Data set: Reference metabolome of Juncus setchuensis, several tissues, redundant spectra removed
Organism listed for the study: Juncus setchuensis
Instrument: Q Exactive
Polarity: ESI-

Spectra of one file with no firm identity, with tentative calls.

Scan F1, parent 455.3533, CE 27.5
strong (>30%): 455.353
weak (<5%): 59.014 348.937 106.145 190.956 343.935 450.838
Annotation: Ion formula C30H47O3-; adduct and structure open.

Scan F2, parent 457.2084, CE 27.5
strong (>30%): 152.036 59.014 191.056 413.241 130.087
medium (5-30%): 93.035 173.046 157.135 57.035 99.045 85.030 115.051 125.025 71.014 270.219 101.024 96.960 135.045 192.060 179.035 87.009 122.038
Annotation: Tentative composition C22H33O10-. Confidence 0.76.
Peak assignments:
- 191.056 C7H11O6-
- 179.035 C9H7O4-
- 173.046 C7H9O5-
- 135.045 C8H7O2-
- 125.025 C6H5O3-
- 101.024 C4H5O3-
- 99.045 C5H7O2-
- 93.035 C6H5O-
- 87.009 C3H3O3-
- 85.030 C4H5O2-
- 71.014 C3H3O2-
- 59.014 C2H3O2-
- 57.035 C3H5O-

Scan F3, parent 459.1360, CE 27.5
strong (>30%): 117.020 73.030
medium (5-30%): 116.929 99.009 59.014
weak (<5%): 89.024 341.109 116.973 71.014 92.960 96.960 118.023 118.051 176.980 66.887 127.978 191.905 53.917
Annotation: Tentative composition C16H27O15-. Confidence 0.76.
Peak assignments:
- 117.020 C4H5O4-
- 99.009 C4H3O3-
- 89.024 C3H5O3-
- 73.030 C3H5O2-
- 59.014 C2H3O2-

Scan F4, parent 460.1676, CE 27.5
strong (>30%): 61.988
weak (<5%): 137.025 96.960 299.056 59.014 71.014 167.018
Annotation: No formula scored well. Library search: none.

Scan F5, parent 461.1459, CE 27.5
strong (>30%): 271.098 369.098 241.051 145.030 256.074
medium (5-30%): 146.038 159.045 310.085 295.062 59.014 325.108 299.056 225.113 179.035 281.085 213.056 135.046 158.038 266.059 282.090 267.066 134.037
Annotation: C23H25O10-; most likely C23H26O10 as [M-H]-. No structure assigned. Confidence 0.88.
Peak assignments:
- 369.098 C20H17O7- (loss of C3H8O3)
- 310.085 C18H14O5-•
- 299.056 C16H11O6- (loss of C7H14O4)
- 295.062 C17H11O5- (loss of C6H14O5)
- 271.098 C16H15O4- (loss of C7H10O6)
- 267.066 C16H11O4- (loss of C7H14O6)
- 256.074 C15H12O4-•
- 241.051 C14H9O4-
- 225.113 C12H17O4-
- 213.056 C13H9O3-
- 179.035 C9H7O4-
- 159.045 C10H7O2-
- 146.038 C9H6O2-•
- 145.030 C9H5O2-
- 135.046 C8H7O2-
- 59.014 C2H3O2-

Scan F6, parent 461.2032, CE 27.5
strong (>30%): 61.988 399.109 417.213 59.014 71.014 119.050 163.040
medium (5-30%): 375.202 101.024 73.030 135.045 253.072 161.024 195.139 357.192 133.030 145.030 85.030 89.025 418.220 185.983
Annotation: Tentative composition C21H33O11-. Confidence 0.86.
Peak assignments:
- 417.213 C20H33O9- (loss of CO2)
- 357.192 C18H29O7- (loss of C3H4O4)
- 253.072 C12H13O6-
- 195.139 C12H19O2-
- 163.040 C9H7O3-
- 161.024 C9H5O3-
- 145.030 C9H5O2-
- 135.045 C8H7O2-
- 133.030 C8H5O2-
- 119.050 C8H7O-
- 101.024 C4H5O3-
- 89.025 C3H5O3-
- 85.030 C4H5O2-
- 73.030 C3H5O2-
- 71.014 C3H3O2-
- 59.014 C2H3O2-

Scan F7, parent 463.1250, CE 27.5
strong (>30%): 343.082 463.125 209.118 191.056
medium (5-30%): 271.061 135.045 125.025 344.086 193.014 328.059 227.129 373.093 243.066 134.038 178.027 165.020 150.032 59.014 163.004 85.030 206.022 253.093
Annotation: Tentatively COc1ccc(C2CC(=O)c3c(O)cc(O)c(C4OC(CO)C(O)C(O)C4O)c3O2)cc1O or a related isomer (C22H24O11, [M-H]-). Confidence 0.50.
Peak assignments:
- 463.125 C22H23O11- (precursor)
- 373.093 C19H17O8- (loss of C3H6O3)
- 343.082 C18H15O7- (loss of C4H8O4)
- 271.061 C15H11O5- (loss of C7H12O6)
- 243.066 C14H11O4-
- 209.118 C12H17O3-
- 193.014 C9H5O5-
- 191.056 C7H11O6-
- 165.020 C8H5O4-
- 135.045 C8H7O2-
- 125.025 C6H5O3-
- 85.030 C4H5O2-
- 59.014 C2H3O2-
Chance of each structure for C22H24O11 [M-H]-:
- COc1ccc(C2CC(=O)c3c(O)cc(O)c(C4OC(CO)C(O)C(O)C4O)c3O2)cc1O 9%
- COc1ccc(C2CC(=O)c3c(cc(O)c(C4OC(CO)C(O)C(O)C4O)c3O)O2)cc1O 8%
- none of these 83%

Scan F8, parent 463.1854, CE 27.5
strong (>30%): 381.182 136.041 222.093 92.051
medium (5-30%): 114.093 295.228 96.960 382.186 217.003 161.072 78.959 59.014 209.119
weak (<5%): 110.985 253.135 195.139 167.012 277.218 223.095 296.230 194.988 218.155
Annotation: Fragments with one fitting formula: 114.093 C6H12NO-, 92.051 C6H6N-, 59.014 C2H3O2-. No formula scored well. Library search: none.

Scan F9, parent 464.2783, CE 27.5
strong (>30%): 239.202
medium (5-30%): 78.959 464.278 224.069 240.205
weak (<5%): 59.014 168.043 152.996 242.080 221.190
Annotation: Formula candidates: C22H43NO7P- (score 0.87, explains 86%). If right, neutral C22H44NO7P, [M-H]-. If C22H43NO7P-: assigned ions: 239.202 C15H27O2-, 224.069 C7H15NO5P-, 78.959 O3P-. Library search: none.

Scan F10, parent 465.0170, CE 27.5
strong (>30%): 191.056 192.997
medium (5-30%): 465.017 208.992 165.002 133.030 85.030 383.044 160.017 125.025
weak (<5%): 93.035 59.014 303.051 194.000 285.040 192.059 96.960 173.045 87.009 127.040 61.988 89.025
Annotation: Fragments with one fitting formula: 125.025 C6H5O3-, 85.030 C4H5O2-. No formula scored well. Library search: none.

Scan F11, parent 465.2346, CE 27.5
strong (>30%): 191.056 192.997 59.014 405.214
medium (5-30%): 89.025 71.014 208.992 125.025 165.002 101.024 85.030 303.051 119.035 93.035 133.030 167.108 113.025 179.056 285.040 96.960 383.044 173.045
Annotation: Mass differences fit C2H4O2 to 405.214. Fragments with one fitting formula: 125.025 C6H5O3-, 119.035 C4H7O4-, 113.025 C5H5O3-, 101.024 C4H5O3-, 93.035 C6H5O-, 89.025 C3H5O3-, 85.030 C4H5O2-, 71.014 C3H3O2-, 59.014 C2H3O2-. Commonly read as 89.025 (lactate), though other structures fit. No formula scored well. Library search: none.

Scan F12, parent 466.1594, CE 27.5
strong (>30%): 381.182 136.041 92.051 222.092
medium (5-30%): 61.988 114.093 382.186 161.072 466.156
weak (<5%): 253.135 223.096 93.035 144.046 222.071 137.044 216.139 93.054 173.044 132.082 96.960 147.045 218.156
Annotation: Fragments with one fitting formula: 161.072 C9H9N2O-, 114.093 C6H12NO-, 92.051 C6H6N-. Formula candidates: C20H28N5O4S2- (score 0.46, explains 93%). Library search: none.

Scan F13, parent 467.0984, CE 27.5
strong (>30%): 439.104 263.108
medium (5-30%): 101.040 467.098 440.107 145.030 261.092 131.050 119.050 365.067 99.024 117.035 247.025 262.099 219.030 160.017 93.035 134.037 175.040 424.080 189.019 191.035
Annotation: Mass differences fit CO to 439.104. Formula candidates: C24H19O10- (score 0.88, explains 91%). If right, neutral C24H20O10, [M-H]-. If C24H19O10-: peaks explained: 439.104 C23H19O9-, 365.067 C20H13O7-, 263.108 C18H15O2-, 261.092 C18H13O2-, 247.025 C12H7O6-, 219.030 C11H7O5-, 191.035 C10H7O4-, 175.040 C10H7O3-, 145.030 C9H5O2-, 131.050 C9H7O-, 119.050 C8H7O-, 117.035 C8H5O-, 101.040 C8H5-, 93.035 C6H5O-. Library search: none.

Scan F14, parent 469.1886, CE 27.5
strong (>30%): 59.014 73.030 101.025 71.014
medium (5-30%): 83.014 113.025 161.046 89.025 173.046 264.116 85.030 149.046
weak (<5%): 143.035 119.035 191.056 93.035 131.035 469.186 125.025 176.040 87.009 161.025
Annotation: Fragments with one fitting formula: 173.046 C7H9O5-, 161.046 C6H9O5-, 149.046 C5H9O5-, 113.025 C5H5O3-, 101.025 C4H5O3-, 89.025 C3H5O3-, 85.030 C4H5O2-, 83.014 C4H3O2-, 73.030 C3H5O2-, 71.014 C3H3O2-, 59.014 C2H3O2-. Commonly read as 113.025 (hexuronic acid or hexose fragment), though other structures fit. Formula candidates: C26H29O8- (score 0.31, explains 98%). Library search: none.

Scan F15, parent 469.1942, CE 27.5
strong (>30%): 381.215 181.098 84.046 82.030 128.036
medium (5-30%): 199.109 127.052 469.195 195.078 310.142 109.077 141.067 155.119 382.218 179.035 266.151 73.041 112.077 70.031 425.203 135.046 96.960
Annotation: Fragments with one fitting formula: 155.119 C8H15N2O-, 141.067 C6H9N2O2-, 128.036 C5H6NO3-, 127.052 C5H7N2O2-, 112.077 C6H10NO-, 109.077 C6H9N2-, 84.046 C4H6NO-, 82.030 C4H4NO-, 73.041 C2H5N2O-. Formula candidates: C20H29N4O9- (score 0.27, explains 91%). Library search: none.
